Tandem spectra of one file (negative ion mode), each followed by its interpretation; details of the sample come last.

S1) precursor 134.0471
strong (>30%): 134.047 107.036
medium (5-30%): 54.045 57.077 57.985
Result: Ion formula C5H4N5-; adduct and structure open. It comes off at 560 s. Energy setting: 35.

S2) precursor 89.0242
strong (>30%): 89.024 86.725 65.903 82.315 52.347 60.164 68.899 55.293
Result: Ion formula probably C3H5O3-. This scan alone may not settle the call. Much of the strong signal is not assigned to this ion. It comes off at 565 s. Energy setting: 35.

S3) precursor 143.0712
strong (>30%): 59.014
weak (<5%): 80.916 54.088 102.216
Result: Likely formula C7H12O3 ([M-H]-, ion C7H11O3-). The spectrum may be mixed. It comes off at 564 s. Energy setting: 35.
Peaks: 59.014 C2H3O2- (loss of C5H8O)

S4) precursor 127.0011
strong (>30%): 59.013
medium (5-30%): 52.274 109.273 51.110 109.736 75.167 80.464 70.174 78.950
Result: Ion formula C3H4NaO4-; adduct and structure open. This ion alone may not settle the call. Much of the strong signal is not assigned to this ion. It comes off at 559 s. Energy setting: 35.

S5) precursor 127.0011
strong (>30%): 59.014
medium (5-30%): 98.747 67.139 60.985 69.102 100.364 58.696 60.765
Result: Ion formula C3H4NaO4-; adduct and structure open. This ion alone may not settle the call. It comes off at 564 s. Energy setting: 35.
Peaks: 59.014 C2H3O2- (loss of CHNaO2)

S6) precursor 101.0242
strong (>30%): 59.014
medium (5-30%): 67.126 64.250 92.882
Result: Likely formula C4H6O3 ([M-H]-, ion C4H5O3-). This scan alone may not settle the call. It comes off at 559 s. Energy setting: 35.
Peaks: 59.014 C2H3O2- (loss of C2H2O)

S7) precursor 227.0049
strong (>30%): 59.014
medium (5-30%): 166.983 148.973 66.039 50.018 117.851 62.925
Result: Ranked ion formulas (unconfirmed): C6H11O5S2- (score 0.27, explains 64%). The spectrum may be mixed. It comes off at 560 s. Energy setting: 35.

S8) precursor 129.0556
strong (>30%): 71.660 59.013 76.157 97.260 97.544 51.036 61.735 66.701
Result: Ion formula probably C6H9O3-. This scan alone may not settle the call. Much of the strong signal is not assigned to this ion. It comes off at 566 s. Energy setting: 35.

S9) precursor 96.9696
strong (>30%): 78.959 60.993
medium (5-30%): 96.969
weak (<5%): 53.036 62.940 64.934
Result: Ion formula probably CH2ClO3-. This scan alone may not settle the call. It comes off at 558 s. Energy setting: 35.
Peaks: 60.993 CHO3- (loss of HCl); 78.959 CClO2- (loss of H2O); 96.969 CH2ClO3- precursor
Chance of each structure: chloromethanetriol, OC(O)(O)Cl as [M-H]- (0.25); Carbonic acid, O=C(O)O as [M+Cl]- (0.06); not listed (0.69)

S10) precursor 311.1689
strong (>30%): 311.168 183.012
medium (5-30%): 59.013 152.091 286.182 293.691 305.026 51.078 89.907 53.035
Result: Ion formula probably C17H27O3S-. This scan alone may not settle the call. It comes off at 566 s. Energy setting: 35.

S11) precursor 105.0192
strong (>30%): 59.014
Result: Ion formula C3H5O4-; adduct and structure open. This scan alone may not settle the call. It comes off at 565 s. Energy setting: 35.
Peaks: 59.014 C2H3O2- (loss of CH2O2)

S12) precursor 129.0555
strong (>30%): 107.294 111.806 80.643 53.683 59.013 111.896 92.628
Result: Ion formula probably C6H9O3-. This scan alone may not settle the call. Much of the strong signal is not assigned to this ion. It comes off at 560 s. Energy setting: 35.

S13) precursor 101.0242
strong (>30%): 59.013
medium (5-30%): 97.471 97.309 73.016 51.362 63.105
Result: Ion formula C4H5O3-; adduct and structure open. This scan alone may not settle the call. Much of the strong signal is not assigned to this ion. It comes off at 564 s. Energy setting: 35.

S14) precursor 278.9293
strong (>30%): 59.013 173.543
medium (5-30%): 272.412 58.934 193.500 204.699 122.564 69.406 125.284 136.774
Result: Likely salt cluster ion: C4H6O8ClNaK-. This scan alone may not settle the call. It comes off at 566 s. Energy setting: 35.

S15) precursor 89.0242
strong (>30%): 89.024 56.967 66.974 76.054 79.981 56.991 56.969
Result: Ion formula C3H5O3-; adduct and structure open. This scan alone may not settle the call. Much of the strong signal is not assigned to this ion. It comes off at 560 s. Energy setting: 35.

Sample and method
Organism or sample type: Vibrio cholerae
MS platform: Thermo Fusion Orbitrap
Sample: strain: N16961 background; method: hilic neg; material: bacterial cells
Title: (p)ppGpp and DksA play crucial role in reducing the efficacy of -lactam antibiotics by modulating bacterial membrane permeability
